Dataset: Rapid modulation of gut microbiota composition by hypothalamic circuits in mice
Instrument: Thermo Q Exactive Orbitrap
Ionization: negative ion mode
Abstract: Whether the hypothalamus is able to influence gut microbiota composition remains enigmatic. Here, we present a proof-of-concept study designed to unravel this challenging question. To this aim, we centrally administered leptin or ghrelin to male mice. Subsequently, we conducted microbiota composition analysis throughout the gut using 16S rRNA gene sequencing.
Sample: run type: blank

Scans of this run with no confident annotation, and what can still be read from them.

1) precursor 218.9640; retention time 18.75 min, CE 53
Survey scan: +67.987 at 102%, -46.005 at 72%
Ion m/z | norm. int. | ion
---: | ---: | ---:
61.9882 | 16 | 
66.0761 | 8 | 
67.9232 | 9 | 
76.9705 | 17 | CHO2S- (loss of C2H6O5S)
91.9895 | 18 | 
154.9485 | 100 | C2H3O4S2- (loss of CH2O2 + H2O)
Best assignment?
Ion formula probably C3H7O7S2-. (p = 0.79)

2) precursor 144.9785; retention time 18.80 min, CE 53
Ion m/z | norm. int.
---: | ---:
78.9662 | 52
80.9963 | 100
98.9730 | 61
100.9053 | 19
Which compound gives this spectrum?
Reads as inorganic or metal-containing ion. (p = 0.80) The spectrum may be mixed.

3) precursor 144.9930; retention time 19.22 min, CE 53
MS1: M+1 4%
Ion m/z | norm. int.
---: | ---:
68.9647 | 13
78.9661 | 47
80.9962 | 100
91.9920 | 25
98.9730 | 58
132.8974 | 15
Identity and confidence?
Ion formula probably C8HO3-. A better scan would help confirm this. Some main peaks are unassigned, so the spectrum may be mixed.

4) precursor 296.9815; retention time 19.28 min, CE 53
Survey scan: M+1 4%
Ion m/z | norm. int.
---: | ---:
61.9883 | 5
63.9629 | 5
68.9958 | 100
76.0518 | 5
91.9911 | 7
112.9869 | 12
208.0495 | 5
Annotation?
Ion formula probably C5H4F6NaO6-. This ion alone may not settle the call. (p = 0.82)

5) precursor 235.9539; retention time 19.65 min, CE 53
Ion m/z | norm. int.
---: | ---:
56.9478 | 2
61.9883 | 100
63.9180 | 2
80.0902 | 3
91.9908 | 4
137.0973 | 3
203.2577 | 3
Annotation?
Ranked ion formulas (unconfirmed): C5H3ClN3O4S- 0.09.

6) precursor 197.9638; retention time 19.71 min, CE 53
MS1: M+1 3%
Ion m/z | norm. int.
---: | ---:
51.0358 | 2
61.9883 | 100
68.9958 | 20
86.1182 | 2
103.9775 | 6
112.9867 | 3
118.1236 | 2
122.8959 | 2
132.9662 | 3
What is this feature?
Probably not a sample metabolite as such: salt cluster ion, C2NO5F3Na-. (p = 0.97)

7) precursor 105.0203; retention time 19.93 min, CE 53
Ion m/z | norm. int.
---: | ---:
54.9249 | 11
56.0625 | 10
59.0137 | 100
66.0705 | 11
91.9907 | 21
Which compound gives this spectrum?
Mass differences fit CH2O2 to 59.0137.

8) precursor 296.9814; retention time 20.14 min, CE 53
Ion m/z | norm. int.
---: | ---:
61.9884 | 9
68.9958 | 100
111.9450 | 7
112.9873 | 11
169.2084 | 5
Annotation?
Ion formula probably C5H4F6NaO6-. This ion alone may not settle the call. (p = 0.80)

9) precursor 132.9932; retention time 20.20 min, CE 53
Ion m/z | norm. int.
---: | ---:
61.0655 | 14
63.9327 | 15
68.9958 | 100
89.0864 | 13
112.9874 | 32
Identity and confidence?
Mass differences fit HF to 112.9874. The spectrum may be mixed.

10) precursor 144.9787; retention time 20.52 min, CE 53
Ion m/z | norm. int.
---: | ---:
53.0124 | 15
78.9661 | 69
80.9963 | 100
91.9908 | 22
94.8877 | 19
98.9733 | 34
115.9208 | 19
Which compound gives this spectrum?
Reads as inorganic or metal-containing ion. (p = 0.80) The spectrum may be mixed.

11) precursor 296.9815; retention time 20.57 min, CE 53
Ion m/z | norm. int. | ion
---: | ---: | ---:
64.3125 | 6 | 
65.5573 | 6 | 
68.9958 | 100 | 
89.3603 | 7 | 
112.9869 | 17 | 
248.9852 | 6 | C3H3F6O6- (loss of C2HNa)
Which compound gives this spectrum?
Ion formula probably C5H4F6NaO6-. This ion alone may not settle the call. (p = 0.72)

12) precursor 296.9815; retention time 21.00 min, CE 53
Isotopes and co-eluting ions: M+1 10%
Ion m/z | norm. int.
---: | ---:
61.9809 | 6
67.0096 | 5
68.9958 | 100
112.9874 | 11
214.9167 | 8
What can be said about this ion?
Ion formula probably C5H4F6NaO6-. This ion alone may not settle the call. (p = 0.82)

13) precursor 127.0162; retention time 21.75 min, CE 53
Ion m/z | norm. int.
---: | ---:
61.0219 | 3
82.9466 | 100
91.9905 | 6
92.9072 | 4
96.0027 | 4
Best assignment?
Reads as inorganic or metal-containing ion. (p = 0.65) The spectrum may be mixed.

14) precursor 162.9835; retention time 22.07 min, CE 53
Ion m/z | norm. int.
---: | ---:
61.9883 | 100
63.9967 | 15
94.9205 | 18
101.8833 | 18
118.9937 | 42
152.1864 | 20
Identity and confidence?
Mass differences fit CO2 to 118.9937. The spectrum may be mixed.

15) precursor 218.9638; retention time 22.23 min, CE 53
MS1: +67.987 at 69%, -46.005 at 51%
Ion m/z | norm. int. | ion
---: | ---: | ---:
61.9884 | 29 | 
80.9642 | 13 | 
85.9895 | 14 | 
139.0813 | 16 | 
154.9489 | 100 | C2H3O4S2- (loss of CH2O2 + H2O)
195.1287 | 16 | 
Identity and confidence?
Ion formula probably C3H7O7S2-. A better scan would help confirm this. (p = 0.77)
